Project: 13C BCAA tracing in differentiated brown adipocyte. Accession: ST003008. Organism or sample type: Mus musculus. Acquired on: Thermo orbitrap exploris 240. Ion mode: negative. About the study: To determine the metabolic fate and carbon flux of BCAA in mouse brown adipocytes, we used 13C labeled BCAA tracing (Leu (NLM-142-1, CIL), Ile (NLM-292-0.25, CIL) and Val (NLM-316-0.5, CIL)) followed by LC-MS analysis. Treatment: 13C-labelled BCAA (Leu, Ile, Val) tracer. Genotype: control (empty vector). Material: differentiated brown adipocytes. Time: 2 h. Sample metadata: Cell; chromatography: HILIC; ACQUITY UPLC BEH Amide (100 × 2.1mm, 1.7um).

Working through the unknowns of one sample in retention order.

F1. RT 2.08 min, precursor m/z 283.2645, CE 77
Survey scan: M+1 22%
59.0139 9 C2H3O2-
265.0736 5
283.2643 999 C18H35O2- precursor
C18H35O2-; most likely C18H36O2 as [M-H]-. No structure assigned. This scan alone may not settle the call.

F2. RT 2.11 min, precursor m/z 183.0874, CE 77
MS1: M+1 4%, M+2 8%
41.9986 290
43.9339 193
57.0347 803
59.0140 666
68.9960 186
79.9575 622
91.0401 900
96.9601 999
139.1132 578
Ion formula probably C6H15O6-.

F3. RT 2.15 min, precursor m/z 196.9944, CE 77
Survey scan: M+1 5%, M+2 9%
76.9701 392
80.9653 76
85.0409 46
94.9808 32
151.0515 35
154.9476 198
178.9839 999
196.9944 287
Likely inorganic or metal-containing ion.

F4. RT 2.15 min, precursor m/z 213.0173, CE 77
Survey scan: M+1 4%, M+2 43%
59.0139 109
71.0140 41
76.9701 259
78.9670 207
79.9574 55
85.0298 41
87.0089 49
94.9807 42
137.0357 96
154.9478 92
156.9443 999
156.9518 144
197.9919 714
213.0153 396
Likely inorganic or metal-containing ion.

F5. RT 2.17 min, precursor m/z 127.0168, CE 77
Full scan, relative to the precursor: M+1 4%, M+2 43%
41.9986 598
44.9982 950 CHO2- loss of C2H7ClO
55.0190 563 C3H3O- loss of H5ClO2
59.0139 999 C2H3O2- loss of CH5ClO
79.9574 76
82.9461 388
83.0503 159
99.0088 112
111.1441 69
127.0150 538
[M+Cl]- of C3H8O3, probably Glycerol, OCC(O)CO.
Ranked candidates for C3H8O3 [M+Cl]-: Glycerol, OCC(O)CO, p=75%; none of these, p=25%

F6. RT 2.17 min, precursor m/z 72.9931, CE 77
44.9982 169 CHO2- loss of CO
58.9067 7
72.9932 999 C2HO3- precursor
The ion is C2HO3-. This scan alone may not settle the call.
Ranked candidates for C2H2O3 [M-H]-: glyoxylate, O=CC(=O)O, p=19%; none of these, p=81%

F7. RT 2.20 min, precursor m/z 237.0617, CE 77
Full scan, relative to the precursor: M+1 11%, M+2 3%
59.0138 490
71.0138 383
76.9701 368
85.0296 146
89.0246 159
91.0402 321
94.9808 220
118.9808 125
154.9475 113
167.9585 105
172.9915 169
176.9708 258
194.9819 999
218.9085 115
Ion formula probably C8H13O8-. Much of the strong signal is not assigned to this ion.

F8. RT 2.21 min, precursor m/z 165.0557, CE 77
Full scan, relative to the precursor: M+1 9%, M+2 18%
44.9982 57 CHO2-
72.9932 309 C2HO3- loss of C7H8
78.9592 48
80.9747 171
93.0346 123 C6H5O- loss of C3H4O2
108.0455 380
119.0503 341 C8H7O- loss of CH2O2
121.0296 165 C7H5O2- loss of C2H4O
136.0408 39
138.0562 426
147.0452 999 C9H7O2- loss of H2O
149.0096 69
163.0514 230
165.0560 528
The ion is C9H9O3-. This scan alone may not settle the call.

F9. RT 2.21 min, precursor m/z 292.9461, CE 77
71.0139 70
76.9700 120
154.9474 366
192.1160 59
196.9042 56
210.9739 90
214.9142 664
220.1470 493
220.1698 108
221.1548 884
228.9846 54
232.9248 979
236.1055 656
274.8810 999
Likely inorganic or metal-containing ion. The spectrum may be mixed.

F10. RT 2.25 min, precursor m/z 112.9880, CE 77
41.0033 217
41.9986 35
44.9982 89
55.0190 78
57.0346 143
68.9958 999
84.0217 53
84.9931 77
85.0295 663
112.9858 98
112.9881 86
Ion formula probably C4HO4-. The call may need more than this one scan. The spectrum may be mixed.

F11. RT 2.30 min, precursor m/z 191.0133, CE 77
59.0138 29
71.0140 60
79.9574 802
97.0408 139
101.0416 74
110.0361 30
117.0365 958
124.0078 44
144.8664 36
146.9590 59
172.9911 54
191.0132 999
Ion formula probably C5H7N2O4S-. The spectrum may be mixed.

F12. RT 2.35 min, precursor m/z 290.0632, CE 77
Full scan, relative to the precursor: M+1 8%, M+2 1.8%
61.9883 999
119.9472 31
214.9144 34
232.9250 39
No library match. Tentative formulas, best first: C9H12N3O8- (44% of fragment height).

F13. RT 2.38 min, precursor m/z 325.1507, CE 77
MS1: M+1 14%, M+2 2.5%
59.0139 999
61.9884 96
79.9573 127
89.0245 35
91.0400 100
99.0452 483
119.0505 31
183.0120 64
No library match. Tentative formulas, best first: C13H25O9- (58% of fragment height). Assuming C13H25O9-: fragments: 99.0452 C5H7O2-, 91.0400 C3H7O3-, 59.0139 C2H3O2-.

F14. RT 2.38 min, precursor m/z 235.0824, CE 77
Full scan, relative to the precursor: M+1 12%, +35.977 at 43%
59.0139 393 C2H3O2-
61.9884 54
72.9932 999 C2HO3-
80.9652 39
85.0295 164 C4H5O2-
89.0245 98 C3H5O3-
91.0401 592 C3H7O3-
113.0245 76 C5H5O3-
121.0411 68
122.0727 54
154.9478 52
156.9447 100
216.9102 310
235.0825 406 C9H15O7- precursor
C9H15O7-; most likely C9H16O7 as [M-H]-. No structure assigned.

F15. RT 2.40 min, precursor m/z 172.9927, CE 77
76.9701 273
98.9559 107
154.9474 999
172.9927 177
Likely inorganic or metal-containing ion. The spectrum may be mixed.
